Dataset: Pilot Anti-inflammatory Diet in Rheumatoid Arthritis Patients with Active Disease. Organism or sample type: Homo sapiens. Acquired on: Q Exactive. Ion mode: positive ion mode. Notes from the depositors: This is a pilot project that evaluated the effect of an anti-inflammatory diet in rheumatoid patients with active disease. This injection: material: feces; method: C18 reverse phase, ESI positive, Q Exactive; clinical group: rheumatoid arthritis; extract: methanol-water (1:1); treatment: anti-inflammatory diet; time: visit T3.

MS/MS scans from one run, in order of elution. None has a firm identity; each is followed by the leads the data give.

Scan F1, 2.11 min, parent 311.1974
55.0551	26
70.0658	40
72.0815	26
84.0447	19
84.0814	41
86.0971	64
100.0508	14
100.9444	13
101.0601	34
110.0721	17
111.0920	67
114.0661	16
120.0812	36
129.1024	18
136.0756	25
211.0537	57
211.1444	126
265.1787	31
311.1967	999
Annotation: Tentative composition C16H27N2O4+. This spectrum alone may not be enough to confirm it.
Peak formulas, by exact mass: 311.1967 C16H27N2O4+ precursor; 211.1444 C11H19N2O2+; 136.0756 C8H10NO+; 129.1024 C6H13N2O+; 120.0812 C8H10N+; 111.0920 C6H11N2+; 101.0601 C5H9O2+; 86.0971 C5H12N+; 84.0814 C5H10N+; 84.0447 C4H6NO+; 72.0815 C4H10N+; 70.0658 C4H8N+; 55.0551 C4H7+

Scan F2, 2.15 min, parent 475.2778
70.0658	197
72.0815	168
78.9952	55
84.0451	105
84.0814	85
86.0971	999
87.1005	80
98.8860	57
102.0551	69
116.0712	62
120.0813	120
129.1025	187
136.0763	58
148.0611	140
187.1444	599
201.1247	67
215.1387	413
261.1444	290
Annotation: Tentative composition C21H39N4O8+.
Peak formulas, by exact mass: 261.1444 C11H21N2O5+; 215.1387 C10H19N2O3+; 201.1247 C9H17N2O3+; 187.1444 C9H19N2O2+; 148.0611 C5H10NO4+; 136.0763 C8H10NO+; 129.1025 C6H13N2O+; 120.0813 C8H10N+; 116.0712 C5H10NO2+; 102.0551 C4H8NO2+; 86.0971 C5H12N+; 84.0814 C5H10N+; 84.0451 C4H6NO+; 72.0815 C4H10N+; 70.0658 C4H8N+

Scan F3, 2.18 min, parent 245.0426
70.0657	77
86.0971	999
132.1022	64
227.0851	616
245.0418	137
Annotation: By mass alone: 70.0657 C4H8N+.

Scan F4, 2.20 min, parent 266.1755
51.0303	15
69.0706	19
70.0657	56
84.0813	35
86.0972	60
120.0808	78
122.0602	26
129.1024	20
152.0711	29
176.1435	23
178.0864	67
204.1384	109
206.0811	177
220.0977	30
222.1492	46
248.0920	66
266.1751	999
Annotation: Tentative composition C15H24NO3+.
Peak formulas, by exact mass: 266.1751 C15H24NO3+ precursor; 222.1492 C13H20NO2+ loss of C2H4O; 204.1384 C13H18NO+ loss of C2H6O2; 178.0864 C10H12NO2+ loss of C5H12O; 176.1435 C12H18N+ loss of C3H6O3; 152.0711 C8H10NO2+; 122.0602 C7H8NO+; 120.0808 C8H10N+; 86.0972 C5H12N+; 84.0813 C5H10N+; 70.0657 C4H8N+; 69.0706 C5H9+

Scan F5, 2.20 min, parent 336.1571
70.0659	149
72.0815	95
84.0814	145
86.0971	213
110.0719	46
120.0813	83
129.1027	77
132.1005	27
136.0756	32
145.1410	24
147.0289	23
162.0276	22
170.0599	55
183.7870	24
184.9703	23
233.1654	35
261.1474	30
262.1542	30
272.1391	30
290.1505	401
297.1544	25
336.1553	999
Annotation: Tentative composition C16H22N3O5+.
Peak formulas, by exact mass: 336.1553 C16H22N3O5+ precursor; 290.1505 C15H20N3O3+ loss of CH2O2; 272.1391 C15H18N3O2+ loss of CH2O2 + H2O; 233.1654 C14H21N2O+; 170.0599 C11H8NO+; 147.0289 C5H7O5+; 136.0756 C8H10NO+; 129.1027 C6H13N2O+; 120.0813 C8H10N+; 110.0719 C5H8N3+; 86.0971 C5H12N+; 84.0814 C5H10N+; 72.0815 C4H10N+; 70.0659 C4H8N+

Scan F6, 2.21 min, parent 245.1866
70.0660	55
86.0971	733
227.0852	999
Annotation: Tentative composition C12H25N2O3+. Some main peaks are unassigned, so the spectrum may be mixed.

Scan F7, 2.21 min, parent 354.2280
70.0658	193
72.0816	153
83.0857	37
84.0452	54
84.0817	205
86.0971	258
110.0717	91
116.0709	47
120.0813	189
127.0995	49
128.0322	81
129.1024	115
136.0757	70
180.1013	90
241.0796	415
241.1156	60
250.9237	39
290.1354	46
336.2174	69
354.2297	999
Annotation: Mass differences fit H2O to 336.2174. By mass alone: 120.0813 C8H10N+, 116.0709 C5H10NO2+, 86.0971 C5H12N+, 84.0817 C5H10N+, 84.0452 C4H6NO+, 83.0857 C6H11+, 72.0816 C4H10N+, 70.0658 C4H8N+. Possible markers: 120.0813 (phenylalanine immonium), 86.0971 (leucine or isoleucine immonium), 84.0817 (lysine or pipecolate immonium).

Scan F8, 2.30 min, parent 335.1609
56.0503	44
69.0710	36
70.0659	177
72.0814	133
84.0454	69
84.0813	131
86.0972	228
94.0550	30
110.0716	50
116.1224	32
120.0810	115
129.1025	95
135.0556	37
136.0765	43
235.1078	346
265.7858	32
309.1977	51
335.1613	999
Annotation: Tentative composition C17H23N2O5+. This ion alone may not settle the call.
Peak formulas, by exact mass: 335.1613 C17H23N2O5+ precursor; 235.1078 C12H15N2O3+; 136.0765 C8H10NO+; 135.0556 C7H7N2O+; 129.1025 C6H13N2O+; 120.0810 C8H10N+; 86.0972 C5H12N+; 84.0813 C5H10N+; 84.0454 C4H6NO+; 72.0814 C4H10N+; 70.0659 C4H8N+; 69.0710 C5H9+; 56.0503 C3H6N+

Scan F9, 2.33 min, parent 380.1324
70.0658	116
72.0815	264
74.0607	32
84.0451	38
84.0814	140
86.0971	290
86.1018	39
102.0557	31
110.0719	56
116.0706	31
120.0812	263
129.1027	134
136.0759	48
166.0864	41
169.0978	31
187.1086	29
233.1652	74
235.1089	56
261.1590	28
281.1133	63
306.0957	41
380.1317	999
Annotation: By mass alone: 169.0978 C8H13N2O2+, 136.0759 C8H10NO+, 129.1027 C6H13N2O+, 120.0812 C8H10N+, 116.0706 C5H10NO2+, 102.0557 C4H8NO2+, 86.0971 C5H12N+, 84.0814 C5H10N+, 84.0451 C4H6NO+, 74.0607 C3H8NO+, 72.0815 C4H10N+, 70.0658 C4H8N+. Possible markers: 136.0759 (tyrosine immonium), 120.0812 (phenylalanine immonium), 86.0971 (leucine or isoleucine immonium).

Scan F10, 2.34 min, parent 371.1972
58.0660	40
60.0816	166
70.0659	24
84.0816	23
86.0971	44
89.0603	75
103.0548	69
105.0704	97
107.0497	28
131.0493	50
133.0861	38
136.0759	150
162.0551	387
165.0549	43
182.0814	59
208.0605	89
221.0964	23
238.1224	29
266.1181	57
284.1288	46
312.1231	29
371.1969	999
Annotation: C21H27N2O4+; most likely C21H27N2O4 as [M]+. No structure assigned. A better scan would help confirm this.
Ranked candidates for C21H27N2O4 [M]+: C[N+](C)(C)C(Cc1ccccc1)C(=O)NC(Cc1ccc(O)cc1)C(=O)O (in silico) (13%); other (87%)
Peak formulas, by exact mass: 371.1969 C21H27N2O4+ precursor; 312.1231 C18H18NO4+ loss of C3H9N; 284.1288 C17H18NO3+ loss of C4H9NO; 266.1181 C17H16NO2+; 238.1224 C16H16NO+; 221.0964 C16H13O+; 208.0605 C10H10NO4+; 182.0814 C9H12NO3+; 165.0549 C9H9O3+; 162.0551 C9H8NO2+; 136.0759 C8H10NO+; 131.0493 C9H7O+; 107.0497 C7H7O+; 105.0704 C8H9+; 103.0548 C8H7+; 86.0971 C5H12N+; 84.0816 C5H10N+; 70.0659 C4H8N+; 60.0816 C3H10N+; 58.0660 C3H8N+

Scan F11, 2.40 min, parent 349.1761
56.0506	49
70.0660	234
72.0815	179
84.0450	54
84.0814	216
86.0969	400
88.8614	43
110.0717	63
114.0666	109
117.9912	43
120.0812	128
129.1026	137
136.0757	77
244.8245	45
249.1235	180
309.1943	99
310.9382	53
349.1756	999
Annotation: Tentative composition C18H25N2O5+. This ion alone may not settle the call.
Peak formulas, by exact mass: 349.1756 C18H25N2O5+ precursor; 249.1235 C13H17N2O3+; 136.0757 C8H10NO+; 129.1026 C6H13N2O+; 120.0812 C8H10N+; 86.0969 C5H12N+; 84.0814 C5H10N+; 84.0450 C4H6NO+; 72.0815 C4H10N+; 70.0660 C4H8N+; 56.0506 C3H6N+

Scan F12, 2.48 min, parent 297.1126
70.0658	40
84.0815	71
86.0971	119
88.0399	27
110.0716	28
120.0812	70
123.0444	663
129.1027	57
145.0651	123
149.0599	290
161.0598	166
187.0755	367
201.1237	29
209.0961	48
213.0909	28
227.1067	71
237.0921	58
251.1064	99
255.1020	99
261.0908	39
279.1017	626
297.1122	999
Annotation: Mass differences fit H2O to 279.1017, C2H2O to 255.1020. By mass alone: 129.1027 C6H13N2O+, 123.0444 C7H7O2+, 120.0812 C8H10N+, 86.0971 C5H12N+, 84.0815 C5H10N+, 70.0658 C4H8N+. Possible markers: 86.0971 (leucine or isoleucine immonium).

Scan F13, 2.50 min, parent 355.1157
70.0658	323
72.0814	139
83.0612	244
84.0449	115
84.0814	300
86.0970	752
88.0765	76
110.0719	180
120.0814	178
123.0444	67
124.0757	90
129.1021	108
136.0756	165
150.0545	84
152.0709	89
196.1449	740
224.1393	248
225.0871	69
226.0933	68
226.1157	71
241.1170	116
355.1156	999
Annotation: By mass alone: 152.0709 C8H10NO2+, 123.0444 C7H7O2+, 120.0814 C8H10N+, 88.0765 C4H10NO+, 86.0970 C5H12N+, 84.0814 C5H10N+, 84.0449 C4H6NO+, 83.0612 C4H7N2+, 72.0814 C4H10N+, 70.0658 C4H8N+. Possible markers: 120.0814 (phenylalanine immonium), 86.0970 (leucine or isoleucine immonium), 84.0814 (lysine or pipecolate immonium).

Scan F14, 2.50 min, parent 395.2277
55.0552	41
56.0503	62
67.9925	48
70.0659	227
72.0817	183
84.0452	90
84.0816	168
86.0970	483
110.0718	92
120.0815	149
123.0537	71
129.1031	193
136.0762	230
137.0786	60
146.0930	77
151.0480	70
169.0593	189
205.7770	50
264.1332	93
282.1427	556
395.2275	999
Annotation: Tentative composition C17H32N4NaO5+.
Peak formulas, by exact mass: 395.2275 C17H32N4NaO5+ precursor; 282.1427 C11H21N3NaO4+; 264.1332 C11H19N3NaO3+; 169.0593 C5H10N2NaO3+; 151.0480 C5H8N2NaO2+; 146.0930 C5H12N3O2+; 136.0762 C8H10NO+; 129.1031 C6H13N2O+; 123.0537 C4H8N2NaO+; 120.0815 C8H10N+; 110.0718 C5H8N3+; 86.0970 C5H12N+; 84.0816 C5H10N+; 84.0452 C4H6NO+; 72.0817 C4H10N+; 70.0659 C4H8N+; 56.0503 C3H6N+; 55.0552 C4H7+

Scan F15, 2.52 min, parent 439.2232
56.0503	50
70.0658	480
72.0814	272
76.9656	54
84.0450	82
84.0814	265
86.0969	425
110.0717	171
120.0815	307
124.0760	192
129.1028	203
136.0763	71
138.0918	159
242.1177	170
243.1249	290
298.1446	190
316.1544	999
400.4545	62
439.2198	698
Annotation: Tentative formulas, best first: C25H31N2O5+ (score 0.82, explains 89%). If right, neutral C25H30N2O5, [M+H]+. Assuming C25H31N2O5+: fragments: 316.1544 C18H22NO4+, 298.1446 C18H20NO3+, 242.1177 C15H16NO2+, 138.0918 C8H12NO+, 136.0763 C8H10NO+, 129.1028 C6H13N2O+, 124.0760 C7H10NO+, 120.0815 C8H10N+, 86.0969 C5H12N+, 84.0814 C5H10N+, 84.0450 C4H6NO+, 72.0814 C4H10N+, 70.0658 C4H8N+, 56.0503 C3H6N+.

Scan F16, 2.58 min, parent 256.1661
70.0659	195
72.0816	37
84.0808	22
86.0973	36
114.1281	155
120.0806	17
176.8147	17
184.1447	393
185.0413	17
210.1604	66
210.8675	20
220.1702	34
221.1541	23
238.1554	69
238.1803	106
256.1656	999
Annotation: Tentative composition C12H22N3O3+.
Peak formulas, by exact mass: 256.1656 C12H22N3O3+ precursor; 238.1554 C12H20N3O2+ loss of H2O; 210.1604 C11H20N3O+ loss of CH2O2; 184.1447 C9H18N3O+ loss of C3H4O2; 120.0806 C8H10N+; 114.1281 C7H16N+; 86.0973 C5H12N+; 84.0808 C5H10N+; 72.0816 C4H10N+; 70.0659 C4H8N+

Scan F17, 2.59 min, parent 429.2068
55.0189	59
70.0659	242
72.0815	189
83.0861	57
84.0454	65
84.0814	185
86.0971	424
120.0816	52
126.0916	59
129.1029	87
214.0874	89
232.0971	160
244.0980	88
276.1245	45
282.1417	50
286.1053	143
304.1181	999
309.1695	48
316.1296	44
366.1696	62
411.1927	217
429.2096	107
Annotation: By mass alone: 129.1029 C6H13N2O+, 126.0916 C7H12NO+, 120.0816 C8H10N+, 86.0971 C5H12N+, 84.0814 C5H10N+, 83.0861 C6H11+, 72.0815 C4H10N+, 70.0659 C4H8N+. Possible markers: 86.0971 (leucine or isoleucine immonium), 84.0814 (lysine or pipecolate immonium), 70.0659 (proline immonium).

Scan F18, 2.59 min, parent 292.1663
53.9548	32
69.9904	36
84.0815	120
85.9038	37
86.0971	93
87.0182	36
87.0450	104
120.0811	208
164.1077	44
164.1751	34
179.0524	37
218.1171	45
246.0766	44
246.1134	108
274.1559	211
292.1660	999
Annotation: Tentative composition C15H22N3O3+. A better scan would help confirm this.
Peak formulas, by exact mass: 292.1660 C15H22N3O3+ precursor; 274.1559 C15H20N3O2+ loss of H2O; 246.1134 C14H16NO3+ loss of CH6N2; 164.1077 C10H14NO+; 120.0811 C8H10N+; 87.0450 C4H7O2+; 87.0182 C2H3N2O2+; 86.0971 C5H12N+; 84.0815 C5H10N+

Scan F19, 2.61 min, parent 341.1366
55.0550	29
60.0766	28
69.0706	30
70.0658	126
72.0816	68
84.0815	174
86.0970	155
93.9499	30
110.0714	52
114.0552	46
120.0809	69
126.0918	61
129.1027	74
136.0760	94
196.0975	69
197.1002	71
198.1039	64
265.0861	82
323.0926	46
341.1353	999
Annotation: By mass alone: 136.0760 C8H10NO+, 129.1027 C6H13N2O+, 126.0918 C7H12NO+, 120.0809 C8H10N+, 114.0552 C5H8NO2+, 110.0714 C5H8N3+, 86.0970 C5H12N+, 84.0815 C5H10N+, 72.0816 C4H10N+, 70.0658 C4H8N+, 69.0706 C5H9+, 55.0550 C4H7+. Possible markers: 136.0760 (tyrosine immonium), 120.0809 (phenylalanine immonium), 110.0714 (histidine immonium).

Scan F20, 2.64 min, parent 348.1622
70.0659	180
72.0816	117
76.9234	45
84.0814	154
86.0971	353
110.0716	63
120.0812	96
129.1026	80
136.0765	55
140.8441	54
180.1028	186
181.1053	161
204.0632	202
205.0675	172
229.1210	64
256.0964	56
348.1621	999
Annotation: By mass alone: 136.0765 C8H10NO+, 129.1026 C6H13N2O+, 120.0812 C8H10N+, 110.0716 C5H8N3+, 86.0971 C5H12N+, 84.0814 C5H10N+, 72.0816 C4H10N+, 70.0659 C4H8N+. Possible markers: 136.0765 (tyrosine immonium), 120.0812 (phenylalanine immonium), 110.0716 (histidine immonium).

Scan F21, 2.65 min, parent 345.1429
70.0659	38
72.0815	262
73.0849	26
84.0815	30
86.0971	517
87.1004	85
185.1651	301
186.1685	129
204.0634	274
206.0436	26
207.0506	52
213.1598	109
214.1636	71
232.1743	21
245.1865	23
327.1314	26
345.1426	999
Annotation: By mass alone: 86.0971 C5H12N+, 84.0815 C5H10N+, 72.0815 C4H10N+, 70.0659 C4H8N+. Possible markers: 86.0971 (leucine or isoleucine immonium).

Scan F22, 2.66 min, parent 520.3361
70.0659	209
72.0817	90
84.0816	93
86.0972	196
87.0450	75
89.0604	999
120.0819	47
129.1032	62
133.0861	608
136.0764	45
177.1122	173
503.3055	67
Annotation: Tentative composition C22H50NO12+.
Peak formulas, by exact mass: 503.3055 C22H47O12+ loss of NH3; 177.1122 C8H17O4+; 133.0861 C6H13O3+; 89.0604 C4H9O2+; 87.0450 C4H7O2+
